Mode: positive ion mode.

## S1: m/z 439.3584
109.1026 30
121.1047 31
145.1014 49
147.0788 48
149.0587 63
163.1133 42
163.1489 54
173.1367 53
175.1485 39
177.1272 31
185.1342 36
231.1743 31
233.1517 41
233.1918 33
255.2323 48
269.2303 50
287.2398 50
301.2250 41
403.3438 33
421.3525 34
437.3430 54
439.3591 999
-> Tentative composition C30H47O2+. (p = 0.59). Retention 8.3 min.
Annotated peaks: 109.1026: C8H13+ | 145.1014: C11H13+ | 163.1133: C11H15O+ | 163.1489: C12H19+ | 175.1485: C13H19+ | 177.1272: C12H17O+ | 185.1342: C14H17+ | 231.1743: C16H23O+ | 233.1918: C16H25O+ | 255.2323: C16H31O2+ | 269.2303: C20H29+ | 287.2398: C20H31O+ | 421.3525: C30H45O+ (loss of H2O) | 439.3591: precursor

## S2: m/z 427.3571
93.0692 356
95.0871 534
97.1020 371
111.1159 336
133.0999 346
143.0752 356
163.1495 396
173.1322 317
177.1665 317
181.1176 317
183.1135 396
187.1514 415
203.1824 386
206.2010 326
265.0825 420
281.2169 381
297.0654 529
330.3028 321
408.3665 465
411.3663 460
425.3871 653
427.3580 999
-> Tentative composition C29H47O2+. This scan alone may not settle the call. Retention 8.4 min.

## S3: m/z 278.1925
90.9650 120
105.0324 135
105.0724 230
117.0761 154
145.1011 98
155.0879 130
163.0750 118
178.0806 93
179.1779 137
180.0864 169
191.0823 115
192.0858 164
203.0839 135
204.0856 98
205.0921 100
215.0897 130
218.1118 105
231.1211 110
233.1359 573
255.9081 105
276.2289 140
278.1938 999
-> Ion formula C20H24N+; adduct and structure open. Retention 8.4 min.

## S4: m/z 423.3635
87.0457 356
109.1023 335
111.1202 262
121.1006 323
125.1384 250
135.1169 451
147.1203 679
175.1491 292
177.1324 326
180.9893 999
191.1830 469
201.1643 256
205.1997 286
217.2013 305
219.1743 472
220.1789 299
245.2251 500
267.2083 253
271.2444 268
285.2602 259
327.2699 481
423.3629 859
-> Tentative composition C30H47O+. This scan alone may not settle the call. Much of the strong signal is not assigned to this ion. Retention 8.4 min.

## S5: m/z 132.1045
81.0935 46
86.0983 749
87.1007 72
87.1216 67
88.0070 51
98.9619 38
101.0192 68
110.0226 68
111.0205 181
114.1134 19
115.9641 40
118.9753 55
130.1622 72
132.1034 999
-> Neutral losses: CH2O2 to 86.0983. Low-mass fragments fit 86.0983 C5H12N+. Often a marker: 86.0983 (leucine or isoleucine immonium); isomers are possible. No formula scored well. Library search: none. Retention 8.6 min.

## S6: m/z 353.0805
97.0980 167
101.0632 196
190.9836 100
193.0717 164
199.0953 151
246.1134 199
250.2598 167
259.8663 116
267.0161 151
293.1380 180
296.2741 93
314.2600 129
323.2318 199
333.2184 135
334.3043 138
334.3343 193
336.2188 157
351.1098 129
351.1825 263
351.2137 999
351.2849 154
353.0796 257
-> Tentative composition C18H18KO5+. This ion alone may not settle the call. Much of the strong signal is not assigned to this ion. Retention 8.9 min.

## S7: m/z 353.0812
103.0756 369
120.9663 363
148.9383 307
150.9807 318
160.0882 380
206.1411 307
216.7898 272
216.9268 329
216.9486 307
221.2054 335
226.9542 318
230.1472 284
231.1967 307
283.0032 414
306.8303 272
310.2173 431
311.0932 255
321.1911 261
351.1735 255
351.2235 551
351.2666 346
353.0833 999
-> Tentative composition C18H18KO5+. This ion alone may not settle the call. Much of the strong signal is not assigned to this ion. Retention 9.9 min.

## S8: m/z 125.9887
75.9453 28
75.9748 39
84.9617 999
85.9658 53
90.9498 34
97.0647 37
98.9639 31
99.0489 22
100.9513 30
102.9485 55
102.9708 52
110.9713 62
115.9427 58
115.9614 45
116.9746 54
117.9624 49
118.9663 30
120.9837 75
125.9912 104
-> Reads as inorganic or metal-containing ion. (p = 0.80). Retention 10.0 min.

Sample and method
Organism: Homo sapiens
Mass spectrometer: maXis
Preparation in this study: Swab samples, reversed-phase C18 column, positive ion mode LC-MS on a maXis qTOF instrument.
Method: C18 column, positive mode, maXis
Material: swab, ear
Project: Surferbiome Morocco
